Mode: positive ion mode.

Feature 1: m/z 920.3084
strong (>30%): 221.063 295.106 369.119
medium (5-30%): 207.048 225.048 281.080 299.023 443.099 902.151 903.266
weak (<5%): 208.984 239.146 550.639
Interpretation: Likely siloxane background ion. This scan alone may not settle the call. Estimated probability 0.93. Retention time: 4100 s.

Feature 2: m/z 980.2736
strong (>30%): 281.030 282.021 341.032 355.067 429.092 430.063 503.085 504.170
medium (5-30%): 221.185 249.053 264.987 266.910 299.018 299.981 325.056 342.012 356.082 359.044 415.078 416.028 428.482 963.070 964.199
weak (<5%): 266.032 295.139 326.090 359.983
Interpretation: Likely siloxane background ion. This scan alone may not settle the call. Estimated probability 0.93. Retention time: 4102 s.

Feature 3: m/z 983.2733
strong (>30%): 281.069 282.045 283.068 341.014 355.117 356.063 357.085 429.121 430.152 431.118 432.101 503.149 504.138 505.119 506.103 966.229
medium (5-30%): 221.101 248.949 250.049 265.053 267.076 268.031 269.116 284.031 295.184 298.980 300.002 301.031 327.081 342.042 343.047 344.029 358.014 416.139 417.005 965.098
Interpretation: Likely siloxane background ion. This scan alone may not settle the call. Estimated probability 0.93. Retention time: 4103 s.

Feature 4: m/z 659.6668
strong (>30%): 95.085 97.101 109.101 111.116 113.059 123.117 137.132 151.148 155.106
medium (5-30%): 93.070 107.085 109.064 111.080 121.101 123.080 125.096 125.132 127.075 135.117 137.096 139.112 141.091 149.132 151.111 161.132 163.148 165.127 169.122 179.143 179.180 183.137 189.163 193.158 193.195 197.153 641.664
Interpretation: Ranked ion formulas (unconfirmed): C45H87O2+ (96% of fragment height). Assuming C45H87O2+: assigned ions: 197.153 C12H21O2+, 193.195 C14H25+, 193.158 C13H21O+, 189.163 C14H21+, 183.137 C11H19O2+, 179.180 C13H23+, 179.143 C12H19O+, 169.122 C10H17O2+, 165.127 C11H17O+, 163.148 C12H19+, 161.132 C12H17+, 155.106 C9H15O2+, 151.148 C11H19+, 151.111 C10H15O+, 149.132 C11H17+, 141.091 C8H13O2+, 139.112 C9H15O+, 137.132 C10H17+, 137.096 C9H13O+, 135.117 C10H15+, 127.075 C7H11O2+, 125.132 C9H17+, 125.096 C8H13O+, 123.117 C9H15+, 123.080 C8H11O+, 121.101 C9H13+, 113.059 C6H9O2+, 111.116 C8H15+, 111.080 C7H11O+, 109.101 C8H13+, 109.064 C7H9O+, 107.085 C8H11+, 97.101 C7H13+, 95.085 C7H11+, 93.070 C7H9+. Retention time: 4108 s.

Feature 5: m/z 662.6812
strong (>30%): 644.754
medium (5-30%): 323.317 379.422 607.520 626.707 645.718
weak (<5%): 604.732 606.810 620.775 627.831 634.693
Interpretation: Likely inorganic or metal-containing ion. Estimated probability 0.65. Retention time: 4111 s.

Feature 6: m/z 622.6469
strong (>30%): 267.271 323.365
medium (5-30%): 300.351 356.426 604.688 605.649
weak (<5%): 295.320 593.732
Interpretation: Tentative composition C41H84NO2+. This scan alone may not settle the call. Retention time: 4113 s.

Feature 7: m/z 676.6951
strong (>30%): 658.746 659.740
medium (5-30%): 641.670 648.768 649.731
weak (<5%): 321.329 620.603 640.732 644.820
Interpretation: Likely inorganic or metal-containing ion. Estimated probability 0.65. Retention time: 4130 s.

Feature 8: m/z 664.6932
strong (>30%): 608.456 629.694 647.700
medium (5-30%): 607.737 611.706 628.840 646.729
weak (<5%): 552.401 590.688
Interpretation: Ion formula C44H90NO2+; adduct and structure open. This scan alone may not settle the call. Much of the strong signal is not assigned to this ion. Retention time: 4132 s.

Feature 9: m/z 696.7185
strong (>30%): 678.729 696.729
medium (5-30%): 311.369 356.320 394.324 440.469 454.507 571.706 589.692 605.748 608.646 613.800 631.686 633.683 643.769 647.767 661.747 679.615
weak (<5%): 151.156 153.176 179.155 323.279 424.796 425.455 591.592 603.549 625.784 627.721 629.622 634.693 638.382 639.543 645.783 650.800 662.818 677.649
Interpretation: Likely inorganic or metal-containing ion. Estimated probability 0.65. Retention time: 4134 s.

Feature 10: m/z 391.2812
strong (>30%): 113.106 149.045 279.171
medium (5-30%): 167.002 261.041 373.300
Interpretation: Likely siloxane background ion. Estimated probability 0.95. Retention time: 4142 s.

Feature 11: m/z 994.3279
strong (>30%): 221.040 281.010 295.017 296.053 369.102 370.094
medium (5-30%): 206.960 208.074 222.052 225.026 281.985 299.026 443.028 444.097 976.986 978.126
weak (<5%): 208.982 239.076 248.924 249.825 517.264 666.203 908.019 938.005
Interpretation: Likely siloxane background ion. This scan alone may not settle the call. Estimated probability 0.93. Retention time: 4145 s.

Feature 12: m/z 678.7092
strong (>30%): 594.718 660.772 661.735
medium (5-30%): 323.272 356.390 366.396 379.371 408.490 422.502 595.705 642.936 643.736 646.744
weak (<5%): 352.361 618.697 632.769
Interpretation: Likely inorganic or metal-containing ion. Estimated probability 0.65. Retention time: 4147 s.

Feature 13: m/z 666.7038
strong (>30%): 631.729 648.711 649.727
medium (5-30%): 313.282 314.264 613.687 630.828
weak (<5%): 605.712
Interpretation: Likely inorganic or metal-containing ion. Estimated probability 0.65. Retention time: 4148 s.

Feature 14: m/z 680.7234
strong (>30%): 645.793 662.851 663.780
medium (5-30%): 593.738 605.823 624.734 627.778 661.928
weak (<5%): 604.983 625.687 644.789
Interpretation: Likely inorganic or metal-containing ion. Estimated probability 0.65. Retention time: 4157 s.

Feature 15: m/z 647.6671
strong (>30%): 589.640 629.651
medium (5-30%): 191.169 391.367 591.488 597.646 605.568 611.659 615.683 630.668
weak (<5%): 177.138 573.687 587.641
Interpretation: Tentative composition C44H87O2+. This scan alone may not settle the call. Retention time: 4160 s.

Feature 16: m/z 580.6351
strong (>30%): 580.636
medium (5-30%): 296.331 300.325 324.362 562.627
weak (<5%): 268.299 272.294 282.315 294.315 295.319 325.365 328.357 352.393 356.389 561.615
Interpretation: Likely formula C39H81NO ([M+H]+, ion C39H82NO+). Class: Organonitrogen compounds. Estimated probability 0.74. Retention time: 4160 s.
Peak assignments: 268.299 C18H38N+; 272.294 C17H38NO+; 282.315 C19H40N+; 294.315 C20H40N+; 296.331 C20H42N+; 300.325 C19H42NO+; 324.362 C22H46N+; 328.357 C21H46NO+; 352.393 C24H50N+; 356.389 C23H50NO+; 562.627 C39H80N+ (H2O lost); 580.636 precursor

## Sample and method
Organism: Homo sapiens
Mass spectrometer: LTQ Orbitrap Velos
Study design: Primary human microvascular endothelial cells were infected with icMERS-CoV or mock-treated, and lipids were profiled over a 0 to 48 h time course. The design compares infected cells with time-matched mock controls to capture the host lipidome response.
Sample: method: lipidomics, positive mode, HSS T3 column, LTQ Orbitrap Velos; extract: MPLEx chloroform phase (lipids); treatment: icMERS-CoV infection; material: primary human microvascular endothelial cells; time: 12 h
Data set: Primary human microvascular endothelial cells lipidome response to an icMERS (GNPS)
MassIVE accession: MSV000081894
